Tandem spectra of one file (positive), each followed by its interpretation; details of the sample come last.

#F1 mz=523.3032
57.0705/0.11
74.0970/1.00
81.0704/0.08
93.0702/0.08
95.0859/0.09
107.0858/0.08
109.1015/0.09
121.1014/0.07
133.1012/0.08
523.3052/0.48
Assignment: Composition C30H44NaO6+; not identified further. Another ion of the same compound would help confirm this. Much of the strong signal is not assigned to this ion. RT = 9.4 min

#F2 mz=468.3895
57.0705/0.32 (C4H9+)
69.0705/0.03
71.0861/0.28 (C5H11+)
73.0654/0.06 (C4H9O+)
74.0970/0.15
85.1017/0.17 (C6H13+)
89.0602/1.00
90.0635/0.05
133.0859/0.34
177.1120/0.08
Assignment: [M+NH4]+ of C24H50O7; a weak lead is Hexaethylene glycol monododecyl ether, CCCCCCCCCCCCOCCOCCOCCOCCOCCOCCO or something close to it. Likely class: Organooxygen compounds. RT = 9.6 min.
Possible structures for C24H50O7 [M+NH4]+ (probability): Hexaethylene glycol monododecyl ether, CCCCCCCCCCCCOCCOCCOCCOCCOCCOCCO, p=0.56 | none of these, p=0.44

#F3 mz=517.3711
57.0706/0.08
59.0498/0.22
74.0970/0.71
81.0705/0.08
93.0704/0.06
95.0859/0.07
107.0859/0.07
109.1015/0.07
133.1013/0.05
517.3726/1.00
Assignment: Composition C26H54NaO8+; not identified further. Another ion of the same compound would help confirm this. RT = 9.5 min

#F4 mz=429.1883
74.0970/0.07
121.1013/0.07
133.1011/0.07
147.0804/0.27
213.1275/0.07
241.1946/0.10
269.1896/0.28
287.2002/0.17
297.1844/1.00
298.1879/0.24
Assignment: Low-mass fragments fit 147.0804 C10H11O+, 74.0970 C4H12N+. RT = 9.5 min

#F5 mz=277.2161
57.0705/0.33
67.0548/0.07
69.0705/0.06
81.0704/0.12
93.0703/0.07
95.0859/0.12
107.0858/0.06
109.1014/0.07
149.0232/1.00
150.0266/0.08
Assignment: Composition C18H29O2+; not identified further. Much of the strong signal is not assigned to this ion. RT = 9.4 min

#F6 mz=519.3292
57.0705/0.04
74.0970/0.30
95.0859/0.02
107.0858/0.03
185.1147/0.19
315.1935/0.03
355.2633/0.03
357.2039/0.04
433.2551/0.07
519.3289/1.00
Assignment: Low-mass fragments fit 107.0858 C8H11+, 95.0859 C7H11+, 74.0970 C4H12N+. RT = 9.3 min

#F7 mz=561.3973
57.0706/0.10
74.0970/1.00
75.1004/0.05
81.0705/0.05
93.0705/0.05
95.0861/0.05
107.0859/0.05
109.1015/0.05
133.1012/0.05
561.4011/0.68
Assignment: Tentative composition C28H58NaO9+. Another ion of the same compound would help confirm this. Much of the strong signal is not assigned to this ion. RT = 9.6 min

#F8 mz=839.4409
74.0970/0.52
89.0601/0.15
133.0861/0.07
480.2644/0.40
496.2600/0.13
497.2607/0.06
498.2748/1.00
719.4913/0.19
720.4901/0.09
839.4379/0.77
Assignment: Low-mass fragments fit 89.0601 C4H9O2+, 74.0970 C4H12N+. Possible markers: 89.0601 (polyethylene glycol unit). RT = 9.2 min

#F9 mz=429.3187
74.0970/0.10
81.0704/0.03 (C6H9+)
93.0702/0.02 (C7H9+)
95.0859/0.02 (C7H11+)
107.0858/0.03 (C8H11+)
109.1016/0.02 (C8H13+)
121.1015/0.02
290.1729/0.04
317.2084/0.04
429.3186/1.00 (precursor)
Assignment: Tentative composition C22H46NaO6+. Another ion of the same compound would help confirm this. RT = 9.6 min

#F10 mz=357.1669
74.0970/0.10
81.0703/0.09 (C6H9+)
83.0496/0.16 (C5H7O+)
95.0859/0.10 (C7H11+)
97.0651/0.28 (C6H9O+)
109.1014/0.15 (C8H13+)
131.0857/0.08
135.0805/0.09 (C9H11O+)
147.0804/0.10 (C10H11O+)
357.1660/1.00 (precursor)
Assignment: Tentative composition C19H26NaO5+. RT = 9.3 min

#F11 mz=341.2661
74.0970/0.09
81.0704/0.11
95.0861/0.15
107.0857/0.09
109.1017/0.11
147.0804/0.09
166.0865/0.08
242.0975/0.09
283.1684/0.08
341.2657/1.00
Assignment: Tentative composition C18H38NaO4+. Another ion of the same compound would help confirm this. RT = 9.6 min

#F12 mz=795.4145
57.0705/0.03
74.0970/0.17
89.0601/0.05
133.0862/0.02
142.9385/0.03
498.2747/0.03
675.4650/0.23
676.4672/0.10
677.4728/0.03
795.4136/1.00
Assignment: Low-mass fragments fit 89.0601 C4H9O2+, 74.0970 C4H12N+. Possible markers: 89.0601 (polyethylene glycol unit). RT = 9.2 min

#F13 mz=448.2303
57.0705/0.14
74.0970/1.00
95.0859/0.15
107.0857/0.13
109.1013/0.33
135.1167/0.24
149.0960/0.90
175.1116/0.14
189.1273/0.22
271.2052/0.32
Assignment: Low-mass fragments fit 149.0960 C10H13O+, 135.1167 C10H15+, 109.1013 C8H13+, 107.0857 C8H11+, 95.0859 C7H11+, 74.0970 C4H12N+. Tentative formulas, best first: C22H35NNaO7+, score 0.22. RT = 9.4 min

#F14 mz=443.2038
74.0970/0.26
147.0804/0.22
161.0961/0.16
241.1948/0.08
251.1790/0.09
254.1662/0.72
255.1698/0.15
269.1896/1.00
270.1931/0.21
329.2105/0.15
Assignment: Low-mass fragments fit 161.0961 C11H13O+, 147.0804 C10H11O+, 74.0970 C4H12N+. RT = 9.6 min

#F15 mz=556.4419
57.0706/0.35 (C4H9+)
59.0498/0.07 (C3H7O+)
71.0861/0.23 (C5H11+)
73.0654/0.06 (C4H9O+)
74.0970/0.94
85.1017/0.14 (C6H13+)
89.0602/1.00 (C4H9O2+)
95.0860/0.06 (C7H11+)
133.0860/0.39
177.1120/0.10 (C8H17O4+)
Assignment: Tentative composition C28H62NO9+. A better scan would help confirm this. RT = 9.6 min

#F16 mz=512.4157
57.0705/0.32 (C4H9+)
71.0861/0.27 (C5H11+)
73.0654/0.07 (C4H9O+)
74.0970/0.12
85.1016/0.18 (C6H13+)
87.0445/0.04
89.0601/1.00 (C4H9O2+)
90.0634/0.05
133.0859/0.36
177.1120/0.08 (C8H17O4+)
Assignment: [M+NH4]+ of C26H54O8; a weak lead is Dodecylheptaglycol, CCCCCCCCCCCCOCCOCCOCCOCCOCCOCCOCCO or something close to it. Likely class: Organooxygen compounds. RT = 9.6 min.
Possible structures for C26H54O8 [M+NH4]+ (probability): Dodecylheptaglycol, CCCCCCCCCCCCOCCOCCOCCOCCOCCOCCOCCO, p=0.53 | none of these, p=0.47

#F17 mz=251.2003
81.0704/0.18 (C6H9+)
95.0859/0.33 (C7H11+)
107.0858/0.12 (C8H11+)
109.1014/0.27 (C8H13+)
121.1013/0.16
135.1168/0.13 (C10H15+)
191.1792/1.00 (C14H23+ (C2H4O2 lost))
192.1827/0.17
233.1898/0.17 (C16H25O+ (H2O lost))
251.2010/0.12 (precursor)
Assignment: Ion C16H27O2+, likely [M+H]+ of C16H26O2; structure open. RT = 9.3 min.
Possible structures for C16H26O2 [M+H]+ (probability): Sclareolide, CC1(C)CCCC2(C)C1CCC1(C)OC(=O)CC12, p=0.12 | CC1CCC2C(C)(C)CCCC23OC(=O)CC13C, p=0.07 | CC1CCC2C(C)(C)CCCC23CC(=O)OC13C, p=0.05 | CC1CC2C(C)(C)CCCC2(C)C2CC(=O)OC12, p=0.04 | none of these, p=0.72

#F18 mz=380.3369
57.0706/0.22 (C4H9+)
69.0705/0.17 (C5H9+)
74.0970/0.31
81.0704/0.23 (C6H9+)
89.0602/1.00
95.0861/0.27 (C7H11+)
109.1014/0.17 (C8H13+)
133.0860/0.38
195.1225/0.39 (C8H19O5+)
345.2035/0.36
Assignment: Tentative composition C20H46NO5+. RT = 9.6 min

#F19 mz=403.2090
74.0970/1.00
81.0704/0.39 (C6H9+)
93.0703/0.38 (C7H9+)
95.0860/0.54 (C7H11+)
107.0858/0.36 (C8H11+)
119.0857/0.30 (C9H11+)
135.1170/0.44 (C10H15+)
145.1013/0.28
187.1481/0.43 (C14H19+)
301.1414/0.28 (C16H22NaO4+)
Assignment: Ion C21H32NaO6+, likely [M+Na]+ of C21H32O6; structure open. A better scan would help confirm this. RT = 9.6 min

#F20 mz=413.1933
74.0970/0.18
147.0804/0.22 (C10H11O+)
159.1168/0.26
161.0961/0.37 (C11H13O+)
163.1117/0.17 (C11H15O+)
243.2105/0.24 (C18H27+)
253.1948/0.16 (C19H25+)
271.2053/1.00 (C19H27O+)
272.2088/0.23
299.2002/0.47 (C20H27O2+)
Assignment: Tentative composition C22H30NaO6+. RT = 9.4 min

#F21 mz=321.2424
69.0705/0.26 (C5H9+)
81.0704/1.00 (C6H9+)
93.0703/0.20 (C7H9+)
95.0859/0.34 (C7H11+)
107.0858/0.26 (C8H11+)
109.0651/0.23 (C7H9O+)
109.1014/0.23 (C8H13+)
119.0856/0.18 (C9H11+)
121.1013/0.21
147.1166/0.17
Assignment: Ion C20H33O3+, likely [M+H]+ of C20H32O3; structure open. A better scan would help confirm this. RT = 9.6 min

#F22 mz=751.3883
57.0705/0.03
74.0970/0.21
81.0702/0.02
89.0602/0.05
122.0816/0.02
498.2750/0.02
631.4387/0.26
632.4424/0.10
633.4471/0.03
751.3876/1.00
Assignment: Low-mass fragments fit 122.0816 C4H12NO3+, 89.0602 C4H9O2+, 81.0702 C6H9+. Possible markers: 89.0602 (polyethylene glycol unit). RT = 9.2 min

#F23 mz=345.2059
95.0859/0.03
175.1117/0.03
203.1066/0.03
239.1793/0.03
257.1895/0.10 (C18H25O+ (C3H4O3 lost))
285.1844/1.00 (C19H25O2+ (C2H4O2 lost))
286.1880/0.22
287.1924/0.03
313.1794/0.11 (C20H25O3+ (CH4O lost))
314.1829/0.03
Assignment: Ion C21H29O4+, likely [M+H]+ of C21H28O4; structure open. RT = 9.5 min.
Possible structures for C21H28O4 [M+H]+ (probability): C=CC1(C)CC(=O)C2=C(C1)C(=O)CC1C(C)(C(=O)OC)CCCC21C, p=0.15 | none of these, p=0.85

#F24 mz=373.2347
57.0705/0.27 (C4H9+)
74.0970/1.00
81.0704/0.24 (C6H9+)
95.0858/0.25 (C7H11+)
107.0859/0.23 (C8H11+)
109.1013/0.20 (C8H13+)
121.1011/0.22
268.2996/0.76
312.3256/0.26
373.2397/0.43 (precursor)
Assignment: Tentative composition C21H34NaO4+. RT = 9.2 min

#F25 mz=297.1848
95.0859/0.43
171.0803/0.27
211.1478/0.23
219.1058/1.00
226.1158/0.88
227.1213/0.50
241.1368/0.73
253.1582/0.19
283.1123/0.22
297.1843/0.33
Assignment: Tentative composition C20H25O2+. Much of the strong signal is not assigned to this ion. RT = 9.3 min

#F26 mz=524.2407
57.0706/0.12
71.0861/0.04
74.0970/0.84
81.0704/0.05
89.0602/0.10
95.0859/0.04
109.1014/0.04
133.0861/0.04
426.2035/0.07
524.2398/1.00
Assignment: Low-mass fragments fit 89.0602 C4H9O2+, 81.0704 C6H9+, 74.0970 C4H12N+, 71.0861 C5H11+. Tentative formulas, best first: C26H39NO8P+, score 0.27. RT = 9.5 min

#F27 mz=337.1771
57.0706/0.11 (C4H9+)
67.0548/0.11 (C5H7+)
69.0705/0.14 (C5H9+)
74.0971/0.13
81.0704/0.22 (C6H9+)
93.0703/0.13 (C7H9+)
95.0860/0.23 (C7H11+)
107.0859/0.14 (C8H11+)
109.1015/0.17 (C8H13+)
337.1773/1.00 (precursor)
Assignment: Tentative composition C20H26NaO3+. A better scan would help confirm this. RT = 9.3 min

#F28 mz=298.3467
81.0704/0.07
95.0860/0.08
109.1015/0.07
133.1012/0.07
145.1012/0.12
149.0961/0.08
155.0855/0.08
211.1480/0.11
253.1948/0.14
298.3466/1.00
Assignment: Composition C20H44N+; not identified further. A better scan would help confirm this. RT = 9.5 min

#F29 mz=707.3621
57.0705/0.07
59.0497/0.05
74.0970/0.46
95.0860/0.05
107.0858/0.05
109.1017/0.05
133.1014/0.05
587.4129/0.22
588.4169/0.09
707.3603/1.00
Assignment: Low-mass fragments fit 109.1017 C8H13+, 107.0858 C8H11+, 95.0860 C7H11+, 74.0970 C4H12N+, 59.0497 C3H7O+. RT = 9.2 min

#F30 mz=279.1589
57.0706/0.38 (C4H9+)
67.0549/0.18 (C5H7+)
69.0705/0.22 (C5H9+)
81.0704/0.32 (C6H9+)
83.0860/0.16 (C6H11+)
93.0703/0.11 (C7H9+)
95.0860/0.30 (C7H11+)
97.1016/0.11 (C7H13+)
109.1015/0.18 (C8H13+)
149.0233/1.00 (C8H5O3+)
Assignment: [M+H]+ of C16H22O4; a weak lead is Dibutyl phthalate, CCCCOC(=O)c1ccccc1C(=O)OCCCC or something close to it. Likely class: Benzene and substituted derivatives. RT = 9.5 min.
Possible structures for C16H22O4 [M+H]+ (probability): Dibutyl phthalate, CCCCOC(=O)c1ccccc1C(=O)OCCCC, p=0.64 | Diisobutyl phthalate, CC(C)COC(=O)c1ccccc1C(=O)OCC(C)C, p=0.06 | none of these, p=0.30

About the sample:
Source given for the study: environmental samples
MS platform: Q Exactive HF
Preparation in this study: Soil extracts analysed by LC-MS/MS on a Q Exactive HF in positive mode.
Method: positive mode LC-MS/MS, Q Exactive HF
Material: forest soil
Setting: forest
Project: Tuebingen Forest Soil Meta-Metabolome
